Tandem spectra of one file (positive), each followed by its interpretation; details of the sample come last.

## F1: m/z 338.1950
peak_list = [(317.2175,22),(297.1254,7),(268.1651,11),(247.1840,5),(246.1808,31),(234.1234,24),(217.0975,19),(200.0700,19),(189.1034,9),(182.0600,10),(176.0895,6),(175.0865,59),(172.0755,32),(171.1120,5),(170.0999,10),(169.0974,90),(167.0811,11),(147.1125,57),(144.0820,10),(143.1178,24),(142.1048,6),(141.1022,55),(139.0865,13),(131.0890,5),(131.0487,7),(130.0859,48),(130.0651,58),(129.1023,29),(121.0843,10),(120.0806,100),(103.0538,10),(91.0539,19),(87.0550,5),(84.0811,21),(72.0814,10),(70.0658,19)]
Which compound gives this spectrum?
Low-mass fragments fit 147.1125 C6H15N2O2+, 143.1178 C7H15N2O+, 141.1022 C7H13N2O+, 139.0865 C7H11N2O+, 130.0859 C6H12NO2+, 130.0651 C9H8N+, 129.1023 C6H13N2O+, 120.0806 C8H10N+, 103.0538 C8H7+, 91.0539 C7H7+, 87.0550 C3H7N2O+, 84.0811 C5H10N+. No formula scored well. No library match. Eluted at 2.9 min.

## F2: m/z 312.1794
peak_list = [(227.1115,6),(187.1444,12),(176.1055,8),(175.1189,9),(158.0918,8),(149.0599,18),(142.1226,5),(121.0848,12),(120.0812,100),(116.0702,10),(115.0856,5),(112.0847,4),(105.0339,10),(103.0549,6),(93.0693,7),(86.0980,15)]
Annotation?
Low-mass fragments fit 120.0812 C8H10N+, 116.0702 C5H10NO2+. No formula scored well. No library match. Eluted at 2.9 min.

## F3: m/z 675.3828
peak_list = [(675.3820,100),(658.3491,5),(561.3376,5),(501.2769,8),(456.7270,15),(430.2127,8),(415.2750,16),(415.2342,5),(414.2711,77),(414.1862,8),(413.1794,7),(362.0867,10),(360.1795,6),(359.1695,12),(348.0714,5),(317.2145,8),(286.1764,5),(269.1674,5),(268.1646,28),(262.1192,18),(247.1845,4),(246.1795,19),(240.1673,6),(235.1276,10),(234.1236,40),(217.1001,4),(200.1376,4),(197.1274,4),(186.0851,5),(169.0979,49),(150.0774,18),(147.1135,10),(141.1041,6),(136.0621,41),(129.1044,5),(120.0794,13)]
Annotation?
Likely formula C32H50N8O8 ([M+H]+, ion C32H51N8O8+). Class: Carboxylic acids and derivatives. A better scan would help confirm this. Eluted at 3.0 min.
Structure candidates for C32H50N8O8 [M+H]+, most likely first: CC(NC(=O)C1CCCN1C(=O)C(Cc1ccccc1)NC(=O)C(N)CC(N)=O)C(=O)NC(C(=O)NC(CCCCN)C(=O)O)C(C)C (in silico) (0.20); something else (0.80)
Fragment ions: m/z 136.0621 C5H6N5+; m/z 147.1135 C6H15N2O2+; m/z 150.0774 C6H8N5+; m/z 169.0979 C8H13N2O2+; m/z 234.1236 C12H16N3O2+; m/z 240.1673 C7H22N5O4+; m/z 262.1192 C13H16N3O3+; m/z 268.1646 C11H20N6O2+•; m/z 286.1764 C13H24N3O4+; m/z 317.2145 C23H27N+•; m/z 348.0714 C16H14NO8+; m/z 359.1695 C17H27O8+; m/z 362.0867 C17H16NO8+; m/z 414.2711 C19H36N5O5+; m/z 501.2769 C20H37N8O7+; m/z 561.3376 C23H45N8O8+; m/z 675.3820 C32H51N8O8+ precursor

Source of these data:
Organism or sample type: Acinonyx jubatus
MS platform: maXis
Preparation in this study: Fecal samples dried, extracted with cold 50% methanol, homogenized and centrifuged. UHPLC with a Kinetex C18 column, water/acetonitrile with 0.1% formic acid gradient, Bruker maXis Q-TOF, positive mode data-dependent MS/MS.
Treatment: diet transition phase 2
Material: feces
Method: C18 UHPLC, maXis Q-TOF, positive mode
Extract: 50% methanol
Title: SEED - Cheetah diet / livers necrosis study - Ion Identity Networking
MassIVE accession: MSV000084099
